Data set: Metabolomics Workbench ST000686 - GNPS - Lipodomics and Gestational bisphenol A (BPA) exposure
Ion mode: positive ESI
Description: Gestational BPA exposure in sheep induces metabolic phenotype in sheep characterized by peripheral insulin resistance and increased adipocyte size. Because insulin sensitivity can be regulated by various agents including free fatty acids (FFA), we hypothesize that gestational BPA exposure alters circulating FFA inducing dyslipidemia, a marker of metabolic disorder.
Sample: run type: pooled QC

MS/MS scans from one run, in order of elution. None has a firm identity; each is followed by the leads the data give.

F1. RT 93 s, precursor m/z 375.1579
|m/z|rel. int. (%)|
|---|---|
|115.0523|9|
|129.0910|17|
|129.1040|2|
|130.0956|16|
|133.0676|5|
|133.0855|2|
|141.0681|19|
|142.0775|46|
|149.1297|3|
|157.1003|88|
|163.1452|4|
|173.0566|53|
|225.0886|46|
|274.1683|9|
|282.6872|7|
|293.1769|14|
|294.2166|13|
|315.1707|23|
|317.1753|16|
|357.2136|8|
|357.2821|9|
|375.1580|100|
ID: C22H24NaO4+; most likely C22H24O4 as [M+Na]+. No structure assigned. Estimated probability 0.74.
Peaks:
  129.0910 C7H13O2+
  157.1003 C12H13+
  173.0566 C9H10NaO2+
  225.0886 C13H14NaO2+
  375.1580 C22H24NaO4+ (precursor)

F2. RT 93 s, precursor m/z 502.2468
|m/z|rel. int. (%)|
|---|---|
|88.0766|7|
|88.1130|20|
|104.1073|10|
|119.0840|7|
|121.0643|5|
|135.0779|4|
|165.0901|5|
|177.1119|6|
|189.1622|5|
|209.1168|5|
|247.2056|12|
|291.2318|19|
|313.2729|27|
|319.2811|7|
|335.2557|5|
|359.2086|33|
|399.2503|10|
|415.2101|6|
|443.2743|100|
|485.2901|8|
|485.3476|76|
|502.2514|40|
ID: Low-mass fragments fit 104.1073 C5H14NO+, 88.1130 C5H14N+, 88.0766 C4H10NO+. Formula: undetermined. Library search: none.

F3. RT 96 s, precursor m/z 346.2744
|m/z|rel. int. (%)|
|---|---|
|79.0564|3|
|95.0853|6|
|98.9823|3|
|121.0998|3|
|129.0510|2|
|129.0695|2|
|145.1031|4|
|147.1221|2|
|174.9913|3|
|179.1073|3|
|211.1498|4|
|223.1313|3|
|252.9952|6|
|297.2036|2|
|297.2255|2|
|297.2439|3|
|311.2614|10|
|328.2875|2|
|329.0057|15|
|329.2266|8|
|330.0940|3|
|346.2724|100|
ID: Ion formula probably C22H36NO2+.

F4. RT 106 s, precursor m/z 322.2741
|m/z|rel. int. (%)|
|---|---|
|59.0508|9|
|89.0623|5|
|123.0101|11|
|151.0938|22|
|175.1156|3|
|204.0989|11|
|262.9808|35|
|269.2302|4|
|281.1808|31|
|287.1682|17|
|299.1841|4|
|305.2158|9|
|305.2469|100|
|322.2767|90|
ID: Ion formula probably C20H36NO2+.

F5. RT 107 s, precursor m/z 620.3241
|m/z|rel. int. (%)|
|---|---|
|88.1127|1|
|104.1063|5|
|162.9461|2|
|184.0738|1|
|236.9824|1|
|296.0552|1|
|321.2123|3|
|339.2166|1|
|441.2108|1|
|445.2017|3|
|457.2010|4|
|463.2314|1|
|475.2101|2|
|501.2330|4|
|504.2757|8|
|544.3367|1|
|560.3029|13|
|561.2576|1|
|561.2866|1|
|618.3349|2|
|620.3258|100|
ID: Neutral losses: C2H4O2 to 560.3029. Low-mass fragments fit 104.1063 C5H14NO+, 88.1127 C5H14N+. Possible markers: 104.1063 (choline). Ranked ion formulas (unconfirmed): C36H46NO8+ 0.23. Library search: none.

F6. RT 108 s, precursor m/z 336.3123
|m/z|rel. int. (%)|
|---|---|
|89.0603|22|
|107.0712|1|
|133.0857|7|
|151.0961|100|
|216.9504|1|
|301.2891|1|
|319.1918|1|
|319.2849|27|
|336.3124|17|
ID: [M+NH4]+ of C18H38O4; probably Triethylene Glycol Monododecyl Ether, CCCCCCCCCCCCOCCOCCOCCO or a near isomer. Estimated probability 0.80.
Chance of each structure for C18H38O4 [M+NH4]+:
  0.80 Triethylene Glycol Monododecyl Ether, CCCCCCCCCCCCOCCOCCOCCO
  0.03 2-[2-[2-(10-methylundecoxy)ethoxy]ethoxy]ethanol, CC(C)CCCCCCCCCOCCOCCOCCO
  0.17 not listed
Peaks:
  151.0961 C6H15O4+
  319.2849 C18H39O4+ loss of NH3
  336.3124 C18H42NO4+ (precursor)

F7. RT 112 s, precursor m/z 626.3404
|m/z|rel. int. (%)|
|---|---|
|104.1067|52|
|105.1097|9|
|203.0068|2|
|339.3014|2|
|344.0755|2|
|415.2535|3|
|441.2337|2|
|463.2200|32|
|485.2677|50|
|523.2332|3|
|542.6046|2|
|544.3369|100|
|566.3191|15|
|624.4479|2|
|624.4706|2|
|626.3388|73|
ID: Neutral losses: C2H4O2 to 566.3191. Low-mass fragments fit 104.1067 C5H14NO+. Possible markers: 104.1067 (choline). Formula: undetermined. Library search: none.

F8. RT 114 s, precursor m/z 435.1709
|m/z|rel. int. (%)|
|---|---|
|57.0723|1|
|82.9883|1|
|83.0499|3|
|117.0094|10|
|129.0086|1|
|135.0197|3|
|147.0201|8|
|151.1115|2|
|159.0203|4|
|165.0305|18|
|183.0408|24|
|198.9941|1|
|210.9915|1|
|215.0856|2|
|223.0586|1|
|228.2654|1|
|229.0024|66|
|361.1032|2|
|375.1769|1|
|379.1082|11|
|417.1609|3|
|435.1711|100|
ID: C19H33O7P2+; most likely C19H32O7P2 as [M+H]+. No structure assigned. Estimated probability 0.81.
Chance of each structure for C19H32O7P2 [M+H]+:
  0.18 CC(C)(C)c1ccc(OP2OCC(CO)(COP(O)O)CO2)c(C(C)(C)C)c1 (in silico)
  0.82 not listed
Peaks:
  83.0499 C5H7O+
  135.0197 C4H8O3P+
  147.0201 C5H8O3P+
  159.0203 C6H8O3P+
  165.0305 C5H10O4P+
  229.0024 C5H11O6P2+
  379.1082 C15H25O7P2+ loss of C4H8
  435.1711 C19H33O7P2+ (precursor)

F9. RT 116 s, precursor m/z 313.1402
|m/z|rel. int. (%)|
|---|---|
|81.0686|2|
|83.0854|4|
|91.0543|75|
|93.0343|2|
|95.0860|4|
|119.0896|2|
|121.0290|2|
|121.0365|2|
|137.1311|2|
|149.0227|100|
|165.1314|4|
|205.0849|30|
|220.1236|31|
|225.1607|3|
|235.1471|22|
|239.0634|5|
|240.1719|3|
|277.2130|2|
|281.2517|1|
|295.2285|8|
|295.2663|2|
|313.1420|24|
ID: [M+H]+ of C19H20O4; probably Benzyl butyl phthalate, CCCCOC(=O)c1ccccc1C(=O)OCc1ccccc1 or a near isomer. Likely class: Benzene and substituted derivatives. Estimated probability 0.78.
Chance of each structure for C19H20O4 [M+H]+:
  0.46 Benzyl butyl phthalate, CCCCOC(=O)c1ccccc1C(=O)OCc1ccccc1
  0.54 not listed
Peaks:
  91.0543 C7H7+
  149.0227 C8H5O3+
  205.0849 C12H13O3+
  235.1471 C18H19+ loss of CH2O4
  313.1420 C19H21O4+ (precursor)

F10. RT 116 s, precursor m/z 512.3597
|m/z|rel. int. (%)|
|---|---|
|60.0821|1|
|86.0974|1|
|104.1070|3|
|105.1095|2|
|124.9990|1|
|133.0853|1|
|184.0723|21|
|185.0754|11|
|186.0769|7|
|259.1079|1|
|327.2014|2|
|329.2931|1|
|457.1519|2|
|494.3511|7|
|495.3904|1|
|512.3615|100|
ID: Low-mass fragments fit 104.1070 C5H14NO+, 86.0974 C5H12N+. Formula: undetermined. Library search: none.

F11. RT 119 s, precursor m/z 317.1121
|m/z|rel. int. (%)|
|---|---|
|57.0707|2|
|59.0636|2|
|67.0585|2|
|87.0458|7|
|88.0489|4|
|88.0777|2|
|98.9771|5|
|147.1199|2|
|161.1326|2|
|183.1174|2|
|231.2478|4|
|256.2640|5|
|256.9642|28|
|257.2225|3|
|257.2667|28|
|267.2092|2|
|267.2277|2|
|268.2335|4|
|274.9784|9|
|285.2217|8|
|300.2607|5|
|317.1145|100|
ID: Low-mass fragments fit 57.0707 C4H9+. Formula: undetermined. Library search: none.

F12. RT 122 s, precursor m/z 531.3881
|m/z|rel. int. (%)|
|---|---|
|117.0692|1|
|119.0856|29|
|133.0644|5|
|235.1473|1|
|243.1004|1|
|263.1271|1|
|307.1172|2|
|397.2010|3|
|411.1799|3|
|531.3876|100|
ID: C27H56NaO8+; most likely C27H56O8 as [M+Na]+. No structure assigned. This ion alone may not settle the call. Estimated probability 0.85.
Peaks:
  119.0856 C9H11+
  133.0644 C9H9O+
  531.3876 C27H56NaO8+ (precursor)

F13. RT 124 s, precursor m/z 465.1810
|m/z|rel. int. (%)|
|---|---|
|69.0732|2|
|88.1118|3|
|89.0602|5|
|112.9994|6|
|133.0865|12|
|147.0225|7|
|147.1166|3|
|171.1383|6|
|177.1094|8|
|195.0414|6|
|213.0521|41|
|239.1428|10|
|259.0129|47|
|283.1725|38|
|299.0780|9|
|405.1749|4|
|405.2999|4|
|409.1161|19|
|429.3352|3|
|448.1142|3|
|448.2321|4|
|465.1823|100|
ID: Neutral losses: C4H8 to 409.1161. Low-mass fragments fit 147.1166 C11H15+, 89.0602 C4H9O2+, 88.1118 C5H14N+. Formula: undetermined. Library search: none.

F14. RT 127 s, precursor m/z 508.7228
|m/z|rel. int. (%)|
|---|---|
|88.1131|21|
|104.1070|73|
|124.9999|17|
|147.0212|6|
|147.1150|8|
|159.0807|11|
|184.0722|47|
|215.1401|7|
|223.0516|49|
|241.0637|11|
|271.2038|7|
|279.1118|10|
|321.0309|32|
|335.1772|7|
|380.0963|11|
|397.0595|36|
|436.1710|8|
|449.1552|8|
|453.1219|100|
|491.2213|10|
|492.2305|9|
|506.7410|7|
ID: Low-mass fragments fit 104.1070 C5H14NO+, 88.1131 C5H14N+. Possible markers: 104.1070 (choline). Formula: undetermined. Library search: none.

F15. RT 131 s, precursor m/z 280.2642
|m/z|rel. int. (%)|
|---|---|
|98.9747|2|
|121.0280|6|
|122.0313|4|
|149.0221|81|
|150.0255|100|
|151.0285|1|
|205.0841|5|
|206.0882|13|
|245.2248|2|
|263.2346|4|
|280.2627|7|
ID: Ion formula probably C18H34NO+. This spectrum alone may not be enough to confirm it. Some main peaks are unassigned, so the spectrum may be mixed.
